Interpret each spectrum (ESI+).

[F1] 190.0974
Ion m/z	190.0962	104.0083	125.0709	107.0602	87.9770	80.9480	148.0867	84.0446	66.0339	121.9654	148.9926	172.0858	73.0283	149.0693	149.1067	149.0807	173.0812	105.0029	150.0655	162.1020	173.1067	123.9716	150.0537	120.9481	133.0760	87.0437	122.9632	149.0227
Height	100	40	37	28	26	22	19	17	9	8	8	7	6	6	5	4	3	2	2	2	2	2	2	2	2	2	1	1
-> Neutral losses: C2H2O to 148.0867. Ion formula probably C10H12N3O+. It comes off at 8.0 min.

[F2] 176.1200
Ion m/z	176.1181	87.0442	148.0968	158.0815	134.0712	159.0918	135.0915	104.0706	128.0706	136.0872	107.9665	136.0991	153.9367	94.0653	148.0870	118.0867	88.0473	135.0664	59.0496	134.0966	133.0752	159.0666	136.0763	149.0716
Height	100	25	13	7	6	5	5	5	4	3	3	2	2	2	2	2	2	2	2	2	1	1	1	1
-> Likely inorganic or metal-containing ion. A better scan would help confirm this. (p = 0.78). It comes off at 8.0 min.

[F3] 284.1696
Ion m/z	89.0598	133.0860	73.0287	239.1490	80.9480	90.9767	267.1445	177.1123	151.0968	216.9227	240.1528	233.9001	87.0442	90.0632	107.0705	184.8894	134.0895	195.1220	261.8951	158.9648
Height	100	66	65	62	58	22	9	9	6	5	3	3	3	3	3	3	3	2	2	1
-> Neutral losses: CH3NO to 239.1490. Fragment formulas: 267.1445 C11H23O7+, 239.1490 C10H23O6+, 177.1123 C8H17O4+, 151.0968 C6H15O4+, 89.0598 C4H9O2+, 73.0287 C3H5O2+. Ion C11H26NO7+, likely [M+NH4]+ of C11H22O7; structure open. Class: Carboxylic acids and derivatives. (p = 0.90). It comes off at 8.1 min.
Ranked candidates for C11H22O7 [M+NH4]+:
O=COCCOCCOCCOCCOCCO (in silico) 0.18
other 0.82

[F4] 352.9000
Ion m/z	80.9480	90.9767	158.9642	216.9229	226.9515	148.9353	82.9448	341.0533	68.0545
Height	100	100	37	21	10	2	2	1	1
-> Likely inorganic or metal-containing ion. (p = 0.80). It comes off at 8.0 min.

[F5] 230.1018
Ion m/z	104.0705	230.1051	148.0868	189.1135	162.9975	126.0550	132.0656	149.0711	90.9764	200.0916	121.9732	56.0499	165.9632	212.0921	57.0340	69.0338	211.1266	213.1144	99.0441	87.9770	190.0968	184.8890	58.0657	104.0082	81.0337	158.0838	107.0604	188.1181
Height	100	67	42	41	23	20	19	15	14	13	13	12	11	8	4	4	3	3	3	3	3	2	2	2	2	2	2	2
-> Neutral losses: CH2O to 200.0916. By mass alone: 148.0868 C8H10N3+, 126.0550 C6H8NO2+, 104.0705 C4H10NO2+. It comes off at 8.0 min.

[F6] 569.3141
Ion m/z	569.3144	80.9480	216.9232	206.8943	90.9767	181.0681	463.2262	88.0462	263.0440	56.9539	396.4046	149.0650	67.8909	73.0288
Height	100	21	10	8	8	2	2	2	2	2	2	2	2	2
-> Ion formula probably C24H50NaO13+. This ion alone may not settle the call. It comes off at 8.1 min.

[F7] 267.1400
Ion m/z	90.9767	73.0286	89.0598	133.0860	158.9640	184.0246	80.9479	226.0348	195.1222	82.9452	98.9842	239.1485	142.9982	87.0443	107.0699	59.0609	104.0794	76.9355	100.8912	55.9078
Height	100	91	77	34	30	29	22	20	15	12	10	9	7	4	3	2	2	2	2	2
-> By mass alone: 89.0598 C4H9O2+, 73.0286 C3H5O2+. It comes off at 8.0 min.

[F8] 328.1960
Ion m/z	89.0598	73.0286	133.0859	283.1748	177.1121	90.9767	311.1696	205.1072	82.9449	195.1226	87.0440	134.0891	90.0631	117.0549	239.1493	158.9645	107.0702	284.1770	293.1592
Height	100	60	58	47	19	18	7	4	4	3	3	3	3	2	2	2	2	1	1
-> Neutral losses: CH3NO to 283.1748. [M+NH4]+ of C13H26O8, probably O=COCCOCCOCCOCCOCCOCCO. Class: Carboxylic acids and derivatives. (p = 0.75). It comes off at 8.0 min.
Ranked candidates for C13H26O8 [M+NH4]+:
O=COCCOCCOCCOCCOCCOCCO 0.75
other 0.25

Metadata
Source given for the study: environmental samples
MS platform: Q Exactive
Preparation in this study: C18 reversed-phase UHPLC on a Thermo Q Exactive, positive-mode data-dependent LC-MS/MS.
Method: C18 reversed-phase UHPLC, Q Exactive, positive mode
Data set: EMP 500 Metabolomics
Keywords: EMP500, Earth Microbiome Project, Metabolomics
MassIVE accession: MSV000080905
